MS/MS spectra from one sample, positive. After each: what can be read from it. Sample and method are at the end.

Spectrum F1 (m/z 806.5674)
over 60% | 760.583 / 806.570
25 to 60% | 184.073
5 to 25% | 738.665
Ion formula probably C46H81NO8P+. Elutes at 575 s.

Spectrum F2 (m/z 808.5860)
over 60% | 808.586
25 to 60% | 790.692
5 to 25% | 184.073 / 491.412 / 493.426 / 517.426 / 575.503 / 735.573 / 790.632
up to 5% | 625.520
The ion is C44H84NNaO8P+. A better scan would help confirm this. Confidence 0.94. Elutes at 583 s.

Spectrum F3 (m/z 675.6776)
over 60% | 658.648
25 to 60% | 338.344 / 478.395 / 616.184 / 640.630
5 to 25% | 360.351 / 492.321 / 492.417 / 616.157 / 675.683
Possibly a dimer of the ion at 338.344. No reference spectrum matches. Candidate ion formulas, none certain: C44H87N2O2+ 0.86. Under C44H87N2O2+: assigned ions: 658.648 C44H84NO2+, 338.344 C22H44NO+. Precursor loses NH3 to 658.648. Elutes at 593 s.

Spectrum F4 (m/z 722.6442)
over 60% | 369.353 [C27H45+]
25 to 60% | 706.612 [C47H80NO3+ loss of CH4]
5 to 25% | 88.113 / 367.337 [C27H43+] / 689.584 / 722.642 [C48H84NO3+ precursor]
up to 5% | 385.347 [C27H45O+]
Ion formula probably C48H84NO3+. Confidence 0.83. Elutes at 591 s.

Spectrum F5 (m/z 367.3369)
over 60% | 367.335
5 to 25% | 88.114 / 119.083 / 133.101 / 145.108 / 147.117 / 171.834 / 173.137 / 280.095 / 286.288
Ion formula probably C27H43+. A better scan would help confirm this. Elutes at 590 s.

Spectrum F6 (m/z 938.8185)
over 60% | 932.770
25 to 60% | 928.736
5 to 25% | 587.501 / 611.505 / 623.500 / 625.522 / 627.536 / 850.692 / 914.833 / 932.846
The ion is C60H108NO6+. Elutes at 602 s.

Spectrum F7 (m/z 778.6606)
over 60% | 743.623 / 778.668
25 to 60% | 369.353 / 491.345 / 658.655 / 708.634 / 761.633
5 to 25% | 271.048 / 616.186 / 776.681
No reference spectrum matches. No confident formula. Precursor loses NH3 to 761.633, H2O + NH3 to 743.623. Elutes at 593 s.

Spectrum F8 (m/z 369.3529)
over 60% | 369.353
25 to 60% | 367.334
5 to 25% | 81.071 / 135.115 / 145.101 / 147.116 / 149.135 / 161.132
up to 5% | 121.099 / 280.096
The ion is C27H45+. Possibly formed in the source. Elutes at 590 s.

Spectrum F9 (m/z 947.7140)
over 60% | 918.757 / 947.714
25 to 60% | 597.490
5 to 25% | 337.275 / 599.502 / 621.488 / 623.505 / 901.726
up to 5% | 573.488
Ion formula probably C61H96NaO6+. A better scan would help confirm this. Elutes at 592 s.

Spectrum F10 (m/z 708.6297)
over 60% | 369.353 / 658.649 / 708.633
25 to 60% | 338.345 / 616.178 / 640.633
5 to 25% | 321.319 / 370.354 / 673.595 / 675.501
The ion is C47H82NO3+. A better scan would help confirm this. Some main peaks are unassigned, so the spectrum may be mixed. Elutes at 593 s.

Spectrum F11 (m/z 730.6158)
over 60% | 369.353 [C27H45+] / 413.265
25 to 60% | 730.614 [C49H80NO3+ precursor]
5 to 25% | 147.115 / 301.140
up to 5% | 149.022 [C8H5O3+] / 149.132 [C11H17+] / 161.133 [C12H17+]
Probably CE 22:6;O, C49H76O3, as [M+NH4]+. Confidence 0.76. Elutes at 582 s.

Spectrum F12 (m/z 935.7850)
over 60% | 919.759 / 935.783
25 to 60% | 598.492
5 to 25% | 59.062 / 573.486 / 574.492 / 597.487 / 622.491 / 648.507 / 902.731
Ion formula probably C59H103N2O6+. This ion alone may not settle the call. Confidence 0.79. Elutes at 596 s.

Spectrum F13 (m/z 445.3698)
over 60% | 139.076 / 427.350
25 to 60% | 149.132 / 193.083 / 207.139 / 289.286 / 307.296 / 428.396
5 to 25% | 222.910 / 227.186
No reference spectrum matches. No confident formula. Elutes at 597 s.

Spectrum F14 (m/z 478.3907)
over 60% | 88.113 [C5H14N+]
25 to 60% | 149.023 [C8H5O3+]
5 to 25% | 391.283 [C24H39O4+ loss of C5H13N] / 478.389 [C29H52NO4+ precursor]
Ion formula probably C29H52NO4+. Confidence 0.83. Elutes at 592 s.

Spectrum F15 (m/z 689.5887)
over 60% | 689.584 [C47H77O3+ precursor]
25 to 60% | 369.351 [C27H45+] / 429.373 [C29H49O2+]
5 to 25% | 147.116 [C11H15+] / 165.092 [C10H13O2+] / 321.242 [C20H33O3+] / 635.479 / 635.553 [C47H71+ loss of 3 H2O]
up to 5% | 247.251 / 635.523
Probably CE 20:4;O, C47H76O3, as [M+H]+. Confidence 0.72. Elutes at 590 s.

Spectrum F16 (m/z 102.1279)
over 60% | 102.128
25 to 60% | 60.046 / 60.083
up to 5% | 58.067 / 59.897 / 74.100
Ion formula probably C6H16N+. Elutes at 572 s.

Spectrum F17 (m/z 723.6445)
over 60% | 369.351
25 to 60% | 682.615 [C45H80NO3+ loss of C2H3N] / 723.638 [C47H83N2O3+ precursor]
5 to 25% | 59.062 [C2H7N2+] / 367.336 [C27H43+] / 385.344
Ion formula probably C47H83N2O3+. This ion alone may not settle the call. Confidence 0.82. Elutes at 595 s.

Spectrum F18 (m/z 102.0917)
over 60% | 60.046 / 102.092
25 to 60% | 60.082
Ion formula probably C5H12NO+. Elutes at 585 s.

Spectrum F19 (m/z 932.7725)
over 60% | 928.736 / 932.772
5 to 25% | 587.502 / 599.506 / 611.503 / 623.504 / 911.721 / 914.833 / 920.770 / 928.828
Ion formula probably C60H102NO6+. Elutes at 601 s.

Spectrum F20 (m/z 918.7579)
over 60% | 918.758 [C59H100NO6+ precursor]
5 to 25% | 571.473 [C37H63O4+] / 573.488 [C37H65O4+] / 597.487 [C39H65O4+] / 885.767 / 906.759
up to 5% | 561.490 [C36H65O4+] / 599.506 [C39H67O4+] / 885.677 / 901.728 [C59H97O6+ loss of NH3]
The ion is C59H100NO6+. A better scan would help confirm this. Confidence 0.95. Elutes at 601 s.

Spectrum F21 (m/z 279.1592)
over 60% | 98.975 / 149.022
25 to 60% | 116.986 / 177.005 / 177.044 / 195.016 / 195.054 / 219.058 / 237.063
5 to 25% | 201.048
The ion is C16H23O4+. Some main peaks are unassigned, so the spectrum may be mixed. Elutes at 587 s.

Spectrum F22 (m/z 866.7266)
over 60% | 866.724 [C55H96NO6+ precursor]
25 to 60% | 842.725
5 to 25% | 545.456 [C35H61O4+] / 547.471 [C35H63O4+] / 569.455 [C37H61O4+] / 571.473 [C37H63O4+] / 573.490 [C37H65O4+] / 599.502 [C39H67O4+] / 601.518 [C39H69O4+] / 849.696 [C55H93O6+ loss of NH3]
The ion is C55H96NO6+. Confidence 0.99. Elutes at 588 s.

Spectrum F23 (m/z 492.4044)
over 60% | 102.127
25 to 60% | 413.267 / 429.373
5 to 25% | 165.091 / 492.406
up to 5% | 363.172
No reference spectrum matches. Candidate ion formulas, none certain: C30H54NO4+ 0.47. Fragments with one fitting formula: 102.127 C6H16N+. Elutes at 573 s.

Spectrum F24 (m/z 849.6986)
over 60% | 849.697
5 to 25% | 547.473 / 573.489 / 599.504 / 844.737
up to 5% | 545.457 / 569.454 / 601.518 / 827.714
Ion formula probably C53H94NaO6+. Confidence 0.67. Elutes at 598 s.

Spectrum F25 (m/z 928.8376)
over 60% | 599.504 [C39H67O4+]
25 to 60% | 623.504
5 to 25% | 337.274 [C21H37O3+] / 903.747 / 920.768 / 928.826 [C59H110NO6+ precursor]
up to 5% | 911.727
Ion formula probably C59H110NO6+. Elutes at 601 s.

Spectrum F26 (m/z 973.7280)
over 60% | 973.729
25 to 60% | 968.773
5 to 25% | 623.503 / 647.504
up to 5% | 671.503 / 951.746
Ion formula probably C63H98NaO6+. A better scan would help confirm this. Elutes at 597 s.

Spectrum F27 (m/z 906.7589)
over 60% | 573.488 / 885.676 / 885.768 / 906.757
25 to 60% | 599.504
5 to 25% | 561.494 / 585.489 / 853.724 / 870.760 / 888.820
Ion formula probably C58H100NO6+. Elutes at 601 s.

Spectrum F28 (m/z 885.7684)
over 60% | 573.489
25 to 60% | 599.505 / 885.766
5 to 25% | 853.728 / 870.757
Ion formula probably C55H101N2O6+. This ion alone may not settle the call. Confidence 0.85. Elutes at 600 s.

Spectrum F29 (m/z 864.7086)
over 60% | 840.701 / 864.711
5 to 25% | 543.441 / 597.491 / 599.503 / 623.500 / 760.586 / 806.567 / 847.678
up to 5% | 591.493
Ion formula probably C55H94NO6+. Elutes at 576 s.

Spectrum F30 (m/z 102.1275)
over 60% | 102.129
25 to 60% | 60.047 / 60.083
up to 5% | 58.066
Ion formula probably C6H16N+. Elutes at 600 s.

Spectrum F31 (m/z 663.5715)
over 60% | 369.351 [C27H45+]
25 to 60% | 295.226 [C18H31O3+] / 413.269 / 429.373 [C29H49O2+] / 492.397 / 607.394 / 663.566 [C45H75O3+ precursor]
5 to 25% | 259.245 / 475.300 / 492.417
Ion formula probably C45H75O3+. Likely class: Steroids and steroid derivatives. Confidence 0.61. Elutes at 573 s.
Ranked candidates for C45H74O3 [M+H]+: CCCc1oc(CCCCCCCCC(=O)OC2CCC3(C)C(=CCC4C3CCC3(C)C(C(C)CCCC(C)C)CCC43)C2)c(C)c1C, p=0.07 | CCCCCc1oc(CCCCCCC(=O)OC2CCC3(C)C(=CCC4C3CCC3(C)C(C(C)CCCC(C)C)CCC43)C2)c(C)c1C, p=0.05 | other, p=0.88

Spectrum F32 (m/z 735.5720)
over 60% | 735.572 [C49H76NaO3+ precursor]
25 to 60% | 369.352 / 730.614
5 to 25% | 367.225 / 413.267
up to 5% | 161.133 [C12H17+] / 287.273 / 327.237 / 695.570
Probably CE 22:6;O, C49H76O3, as [M+Na]+. This ion alone may not settle the call. Confidence 0.71. Elutes at 583 s.

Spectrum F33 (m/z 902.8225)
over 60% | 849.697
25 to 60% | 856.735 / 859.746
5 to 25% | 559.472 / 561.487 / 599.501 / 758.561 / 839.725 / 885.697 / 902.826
Ion formula probably C57H108NO6+. Some main peaks are unassigned, so the spectrum may be mixed. Elutes at 598 s.

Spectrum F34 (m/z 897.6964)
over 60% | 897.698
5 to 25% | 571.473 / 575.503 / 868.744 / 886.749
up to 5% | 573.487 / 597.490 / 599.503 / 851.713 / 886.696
Ion formula probably C57H94NaO6+. A better scan would help confirm this. Confidence 0.89. Elutes at 591 s.

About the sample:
Organism: Mus musculus
Sample: time: 10 months; material: plasma; treatment: maternal control diet plus BPA
Study: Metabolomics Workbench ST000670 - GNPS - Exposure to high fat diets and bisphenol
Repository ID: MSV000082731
